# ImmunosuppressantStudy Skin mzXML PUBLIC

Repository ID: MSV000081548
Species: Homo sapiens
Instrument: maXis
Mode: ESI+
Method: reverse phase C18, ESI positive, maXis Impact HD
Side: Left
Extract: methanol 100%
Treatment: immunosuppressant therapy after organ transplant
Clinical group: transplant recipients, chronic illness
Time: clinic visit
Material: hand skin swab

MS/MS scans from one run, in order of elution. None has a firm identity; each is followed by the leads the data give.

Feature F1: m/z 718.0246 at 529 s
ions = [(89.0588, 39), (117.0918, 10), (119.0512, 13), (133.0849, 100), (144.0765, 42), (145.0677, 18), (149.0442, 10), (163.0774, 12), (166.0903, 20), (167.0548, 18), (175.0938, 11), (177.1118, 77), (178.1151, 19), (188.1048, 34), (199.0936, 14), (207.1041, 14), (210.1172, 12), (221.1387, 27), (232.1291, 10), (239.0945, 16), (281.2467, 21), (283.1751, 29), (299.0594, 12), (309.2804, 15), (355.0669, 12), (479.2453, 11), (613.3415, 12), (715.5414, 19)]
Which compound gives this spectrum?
Fragments with one fitting formula: 144.0765 C5H10N3O2+, 117.0918 C6H13O2+, 89.0588 C4H9O2+. No confident formula. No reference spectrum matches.

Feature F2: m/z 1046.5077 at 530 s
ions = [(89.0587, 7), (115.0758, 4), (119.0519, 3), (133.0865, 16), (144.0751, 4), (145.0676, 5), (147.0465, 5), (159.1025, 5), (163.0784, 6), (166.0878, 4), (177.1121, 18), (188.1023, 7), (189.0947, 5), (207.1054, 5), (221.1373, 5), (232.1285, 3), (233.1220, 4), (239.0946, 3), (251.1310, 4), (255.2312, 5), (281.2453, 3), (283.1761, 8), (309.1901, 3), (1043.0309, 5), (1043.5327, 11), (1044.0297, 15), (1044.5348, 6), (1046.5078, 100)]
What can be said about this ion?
Fragments with one fitting formula: 159.1025 C8H15O3+, 115.0758 C6H11O2+, 89.0587 C4H9O2+. No confident formula. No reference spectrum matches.

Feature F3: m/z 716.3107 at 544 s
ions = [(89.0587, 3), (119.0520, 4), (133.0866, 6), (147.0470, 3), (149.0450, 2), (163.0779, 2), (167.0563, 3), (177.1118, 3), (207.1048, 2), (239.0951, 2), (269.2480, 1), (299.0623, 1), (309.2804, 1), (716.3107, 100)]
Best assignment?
Fragments with one fitting formula: 89.0587 C4H9O2+. No confident formula. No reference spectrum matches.

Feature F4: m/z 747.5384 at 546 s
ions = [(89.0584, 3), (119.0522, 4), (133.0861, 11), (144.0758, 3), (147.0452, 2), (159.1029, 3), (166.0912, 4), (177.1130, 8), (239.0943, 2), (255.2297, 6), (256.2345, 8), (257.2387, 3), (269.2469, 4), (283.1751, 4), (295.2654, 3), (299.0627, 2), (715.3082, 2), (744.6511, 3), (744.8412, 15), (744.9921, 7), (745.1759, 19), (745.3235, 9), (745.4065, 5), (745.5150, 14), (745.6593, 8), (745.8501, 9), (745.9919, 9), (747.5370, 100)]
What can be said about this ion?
Best ion formula, uncertain: C42H76NaO9+. This ion alone may not settle the call.

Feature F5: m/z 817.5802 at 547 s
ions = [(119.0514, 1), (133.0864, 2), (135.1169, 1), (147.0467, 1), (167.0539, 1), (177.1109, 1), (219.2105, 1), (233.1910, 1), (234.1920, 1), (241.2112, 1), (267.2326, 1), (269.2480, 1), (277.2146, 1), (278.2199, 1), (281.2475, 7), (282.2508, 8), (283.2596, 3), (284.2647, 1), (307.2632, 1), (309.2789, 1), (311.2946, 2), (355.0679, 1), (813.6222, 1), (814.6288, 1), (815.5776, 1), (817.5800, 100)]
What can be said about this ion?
Fragments with one fitting formula: 135.1169 C10H15+. No confident formula. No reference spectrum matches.

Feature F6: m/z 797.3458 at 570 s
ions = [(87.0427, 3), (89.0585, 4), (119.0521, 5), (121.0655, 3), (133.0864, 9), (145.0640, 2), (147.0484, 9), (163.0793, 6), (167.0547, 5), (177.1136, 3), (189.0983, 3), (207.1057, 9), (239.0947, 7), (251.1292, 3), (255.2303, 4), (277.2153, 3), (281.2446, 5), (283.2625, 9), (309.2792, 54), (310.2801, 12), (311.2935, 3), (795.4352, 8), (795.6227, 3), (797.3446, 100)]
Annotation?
Fragments with one fitting formula: 121.0655 C8H9O+. No confident formula. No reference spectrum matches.

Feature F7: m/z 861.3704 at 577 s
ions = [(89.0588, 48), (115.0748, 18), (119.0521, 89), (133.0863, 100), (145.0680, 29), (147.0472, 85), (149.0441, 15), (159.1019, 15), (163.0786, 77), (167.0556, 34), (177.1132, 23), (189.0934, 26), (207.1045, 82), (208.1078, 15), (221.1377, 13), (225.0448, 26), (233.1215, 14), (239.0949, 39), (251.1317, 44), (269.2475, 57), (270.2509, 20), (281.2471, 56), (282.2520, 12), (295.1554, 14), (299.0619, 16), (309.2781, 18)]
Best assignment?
Fragments with one fitting formula: 89.0588 C4H9O2+. No confident formula. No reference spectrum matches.

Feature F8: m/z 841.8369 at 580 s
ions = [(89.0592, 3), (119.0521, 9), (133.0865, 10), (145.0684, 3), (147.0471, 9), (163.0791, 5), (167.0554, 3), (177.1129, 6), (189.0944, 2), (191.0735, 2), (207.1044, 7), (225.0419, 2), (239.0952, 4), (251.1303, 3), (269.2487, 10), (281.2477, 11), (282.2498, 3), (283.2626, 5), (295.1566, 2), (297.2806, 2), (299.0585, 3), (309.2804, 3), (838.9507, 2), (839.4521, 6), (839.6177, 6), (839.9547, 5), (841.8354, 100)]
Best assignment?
Fragments with one fitting formula: 89.0592 C4H9O2+. No confident formula. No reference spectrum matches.
